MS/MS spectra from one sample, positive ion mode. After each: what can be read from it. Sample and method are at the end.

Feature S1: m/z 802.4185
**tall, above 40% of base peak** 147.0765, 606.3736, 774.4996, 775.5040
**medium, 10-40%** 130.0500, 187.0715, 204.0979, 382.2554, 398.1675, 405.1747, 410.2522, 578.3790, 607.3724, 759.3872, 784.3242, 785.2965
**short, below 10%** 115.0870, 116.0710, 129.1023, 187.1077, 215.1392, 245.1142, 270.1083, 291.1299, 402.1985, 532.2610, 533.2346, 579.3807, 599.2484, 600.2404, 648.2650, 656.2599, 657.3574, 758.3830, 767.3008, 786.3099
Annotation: Fragments with one fitting formula: 147.0765 C5H11N2O3+, 130.0500 C5H8NO3+, 116.0710 C5H10NO2+, 115.0870 C5H11N2O+. No confident formula. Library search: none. RT 401 s.

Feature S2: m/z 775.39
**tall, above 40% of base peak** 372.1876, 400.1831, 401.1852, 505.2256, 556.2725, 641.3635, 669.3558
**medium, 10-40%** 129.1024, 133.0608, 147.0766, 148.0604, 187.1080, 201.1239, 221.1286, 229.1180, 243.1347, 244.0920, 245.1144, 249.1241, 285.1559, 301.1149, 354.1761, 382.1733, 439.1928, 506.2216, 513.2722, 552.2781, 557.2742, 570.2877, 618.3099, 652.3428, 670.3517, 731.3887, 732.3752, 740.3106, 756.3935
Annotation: Fragments with one fitting formula: 147.0766 C5H11N2O3+, 129.1024 C6H13N2O+. No confident formula. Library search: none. RT 402 s.

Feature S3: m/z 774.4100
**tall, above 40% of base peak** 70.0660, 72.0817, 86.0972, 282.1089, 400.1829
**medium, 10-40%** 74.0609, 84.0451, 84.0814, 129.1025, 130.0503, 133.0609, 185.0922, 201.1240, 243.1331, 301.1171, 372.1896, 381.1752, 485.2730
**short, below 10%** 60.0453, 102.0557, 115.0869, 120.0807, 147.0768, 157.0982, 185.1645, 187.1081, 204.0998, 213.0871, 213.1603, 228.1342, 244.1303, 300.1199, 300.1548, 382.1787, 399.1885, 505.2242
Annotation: Fragments with one fitting formula: 86.0972 C5H12N+, 84.0814 C5H10N+, 84.0451 C4H6NO+, 72.0817 C4H10N+, 70.0660 C4H8N+. No confident formula. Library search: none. RT 403 s.

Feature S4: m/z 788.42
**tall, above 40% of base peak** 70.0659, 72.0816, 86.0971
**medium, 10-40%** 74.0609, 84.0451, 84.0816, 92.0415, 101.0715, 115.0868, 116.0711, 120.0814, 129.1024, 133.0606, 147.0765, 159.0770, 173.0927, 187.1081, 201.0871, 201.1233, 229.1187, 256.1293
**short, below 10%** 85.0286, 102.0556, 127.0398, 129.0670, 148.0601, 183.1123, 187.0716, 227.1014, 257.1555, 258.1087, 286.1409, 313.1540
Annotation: Fragments with one fitting formula: 129.1024 C6H13N2O+, 116.0711 C5H10NO2+, 86.0971 C5H12N+, 72.0816 C4H10N+, 70.0659 C4H8N+. No confident formula. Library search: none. RT 404 s.

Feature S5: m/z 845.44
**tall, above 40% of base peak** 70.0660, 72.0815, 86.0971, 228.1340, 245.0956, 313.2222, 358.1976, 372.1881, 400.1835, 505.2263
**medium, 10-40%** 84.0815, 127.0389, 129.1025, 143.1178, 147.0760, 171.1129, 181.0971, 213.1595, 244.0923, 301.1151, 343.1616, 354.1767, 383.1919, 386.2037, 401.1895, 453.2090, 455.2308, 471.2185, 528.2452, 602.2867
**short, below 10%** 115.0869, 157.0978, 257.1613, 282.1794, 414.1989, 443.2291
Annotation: Fragments with one fitting formula: 129.1025 C6H13N2O+, 86.0971 C5H12N+, 84.0815 C5H10N+, 72.0815 C4H10N+, 70.0660 C4H8N+. No confident formula. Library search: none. RT 404 s.

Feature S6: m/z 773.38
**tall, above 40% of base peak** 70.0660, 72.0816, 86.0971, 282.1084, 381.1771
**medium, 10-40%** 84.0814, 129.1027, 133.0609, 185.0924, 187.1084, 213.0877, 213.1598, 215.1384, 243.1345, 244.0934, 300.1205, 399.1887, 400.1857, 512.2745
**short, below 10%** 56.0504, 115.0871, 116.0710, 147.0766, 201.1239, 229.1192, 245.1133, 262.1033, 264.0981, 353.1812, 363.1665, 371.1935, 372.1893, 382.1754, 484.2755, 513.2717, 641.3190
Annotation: Fragments with one fitting formula: 129.1027 C6H13N2O+, 86.0971 C5H12N+, 84.0814 C5H10N+, 72.0816 C4H10N+, 70.0660 C4H8N+. No confident formula. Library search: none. RT 404 s.

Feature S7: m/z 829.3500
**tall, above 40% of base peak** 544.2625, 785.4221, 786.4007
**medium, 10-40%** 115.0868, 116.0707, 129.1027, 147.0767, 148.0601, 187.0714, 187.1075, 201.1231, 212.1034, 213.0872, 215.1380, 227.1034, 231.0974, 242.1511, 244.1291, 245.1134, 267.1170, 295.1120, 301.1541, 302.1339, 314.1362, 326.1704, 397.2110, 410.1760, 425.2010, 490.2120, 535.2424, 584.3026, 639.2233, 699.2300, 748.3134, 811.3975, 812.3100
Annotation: Fragments with one fitting formula: 147.0767 C5H11N2O3+, 129.1027 C6H13N2O+, 116.0707 C5H10NO2+, 115.0868 C5H11N2O+. No confident formula. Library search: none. RT 405 s.

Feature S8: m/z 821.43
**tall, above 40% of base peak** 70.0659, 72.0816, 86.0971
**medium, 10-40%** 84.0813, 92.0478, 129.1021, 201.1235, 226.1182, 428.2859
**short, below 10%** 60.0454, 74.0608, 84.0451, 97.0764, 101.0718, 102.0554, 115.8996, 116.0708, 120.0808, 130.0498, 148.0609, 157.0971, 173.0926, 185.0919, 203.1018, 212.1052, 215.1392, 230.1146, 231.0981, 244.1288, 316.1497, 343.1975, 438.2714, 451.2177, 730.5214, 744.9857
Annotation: Fragments with one fitting formula: 116.0708 C5H10NO2+, 86.0971 C5H12N+, 84.0813 C5H10N+, 72.0816 C4H10N+, 70.0659 C4H8N+. No confident formula. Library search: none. RT 406 s.

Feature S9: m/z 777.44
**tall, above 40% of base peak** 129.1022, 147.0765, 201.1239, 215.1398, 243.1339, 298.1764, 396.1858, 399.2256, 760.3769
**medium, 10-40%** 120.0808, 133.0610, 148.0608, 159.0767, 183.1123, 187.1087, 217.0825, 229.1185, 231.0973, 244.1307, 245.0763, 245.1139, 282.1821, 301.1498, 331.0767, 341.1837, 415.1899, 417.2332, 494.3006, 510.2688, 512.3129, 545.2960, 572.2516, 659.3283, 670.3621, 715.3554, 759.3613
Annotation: Fragments with one fitting formula: 159.0767 C6H11N2O3+, 147.0765 C5H11N2O3+. No confident formula. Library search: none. RT 407 s.

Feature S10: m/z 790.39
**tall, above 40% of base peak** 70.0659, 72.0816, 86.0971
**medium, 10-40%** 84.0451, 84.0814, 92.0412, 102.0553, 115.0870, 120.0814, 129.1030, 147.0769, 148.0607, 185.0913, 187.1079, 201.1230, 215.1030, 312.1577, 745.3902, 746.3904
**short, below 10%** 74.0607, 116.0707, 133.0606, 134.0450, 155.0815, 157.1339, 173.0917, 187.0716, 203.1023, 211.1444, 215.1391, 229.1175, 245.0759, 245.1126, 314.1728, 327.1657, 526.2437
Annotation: Fragments with one fitting formula: 129.1030 C6H13N2O+, 86.0971 C5H12N+, 84.0814 C5H10N+, 72.0816 C4H10N+, 70.0659 C4H8N+. No confident formula. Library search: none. RT 407 s.

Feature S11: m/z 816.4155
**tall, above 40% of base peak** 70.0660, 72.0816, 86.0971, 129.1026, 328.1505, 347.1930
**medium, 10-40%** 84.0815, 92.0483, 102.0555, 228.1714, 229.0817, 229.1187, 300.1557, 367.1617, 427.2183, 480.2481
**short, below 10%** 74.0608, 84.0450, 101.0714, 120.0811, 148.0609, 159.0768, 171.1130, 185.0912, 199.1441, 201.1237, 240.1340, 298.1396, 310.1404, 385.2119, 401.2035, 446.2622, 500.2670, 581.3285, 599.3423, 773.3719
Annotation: Fragments with one fitting formula: 129.1026 C6H13N2O+, 86.0971 C5H12N+, 84.0815 C5H10N+, 72.0816 C4H10N+, 70.0660 C4H8N+. No confident formula. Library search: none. RT 408 s.

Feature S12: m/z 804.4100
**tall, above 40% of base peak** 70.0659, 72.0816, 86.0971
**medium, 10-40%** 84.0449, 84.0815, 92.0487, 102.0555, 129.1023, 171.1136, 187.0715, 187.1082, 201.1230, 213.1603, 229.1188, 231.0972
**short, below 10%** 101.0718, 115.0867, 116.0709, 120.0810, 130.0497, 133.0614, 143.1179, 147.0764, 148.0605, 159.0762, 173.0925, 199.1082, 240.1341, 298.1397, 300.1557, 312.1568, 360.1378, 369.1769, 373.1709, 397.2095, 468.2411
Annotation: Fragments with one fitting formula: 102.0555 C4H8NO2+, 86.0971 C5H12N+, 84.0815 C5H10N+, 72.0816 C4H10N+, 70.0659 C4H8N+. No confident formula. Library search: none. RT 408 s.

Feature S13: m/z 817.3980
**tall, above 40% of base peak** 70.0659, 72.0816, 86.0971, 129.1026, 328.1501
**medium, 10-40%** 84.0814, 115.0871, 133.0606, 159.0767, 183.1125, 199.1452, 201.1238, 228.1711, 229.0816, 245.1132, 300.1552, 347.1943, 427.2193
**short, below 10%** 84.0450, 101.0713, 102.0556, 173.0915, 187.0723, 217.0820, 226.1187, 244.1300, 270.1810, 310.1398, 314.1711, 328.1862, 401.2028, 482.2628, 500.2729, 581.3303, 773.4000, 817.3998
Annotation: Fragments with one fitting formula: 129.1026 C6H13N2O+, 86.0971 C5H12N+, 84.0814 C5H10N+, 72.0816 C4H10N+, 70.0659 C4H8N+. No confident formula. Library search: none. RT 408 s.

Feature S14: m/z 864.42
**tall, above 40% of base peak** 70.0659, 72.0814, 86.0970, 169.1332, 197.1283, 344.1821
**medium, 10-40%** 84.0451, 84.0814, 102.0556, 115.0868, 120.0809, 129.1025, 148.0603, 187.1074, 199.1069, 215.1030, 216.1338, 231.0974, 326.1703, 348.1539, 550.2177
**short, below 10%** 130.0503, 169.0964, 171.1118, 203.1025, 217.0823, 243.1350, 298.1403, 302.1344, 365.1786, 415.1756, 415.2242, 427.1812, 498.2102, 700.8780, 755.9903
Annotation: Fragments with one fitting formula: 129.1025 C6H13N2O+, 102.0556 C4H8NO2+, 86.0970 C5H12N+, 72.0814 C4H10N+, 70.0659 C4H8N+. No confident formula. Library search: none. RT 409 s.

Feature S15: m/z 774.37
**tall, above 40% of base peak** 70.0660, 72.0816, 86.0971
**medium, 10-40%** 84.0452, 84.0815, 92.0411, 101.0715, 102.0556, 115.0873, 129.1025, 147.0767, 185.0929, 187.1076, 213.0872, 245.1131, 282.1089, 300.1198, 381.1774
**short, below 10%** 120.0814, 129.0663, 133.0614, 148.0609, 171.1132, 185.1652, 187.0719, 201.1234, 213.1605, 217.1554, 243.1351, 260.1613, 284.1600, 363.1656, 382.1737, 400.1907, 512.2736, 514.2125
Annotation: Fragments with one fitting formula: 115.0873 C5H11N2O+, 86.0971 C5H12N+, 84.0815 C5H10N+, 72.0816 C4H10N+, 70.0660 C4H8N+. No confident formula. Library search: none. RT 409 s.

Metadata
Species: Nostoc punctiforme
Instrument: Q Exactive
Preparation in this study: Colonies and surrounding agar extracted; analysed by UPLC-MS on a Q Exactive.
Strain: ATCC 29133 (PCC 73102)
Genotype: wild type
Study: Nostoc punctiforme ATCC 29133
MassIVE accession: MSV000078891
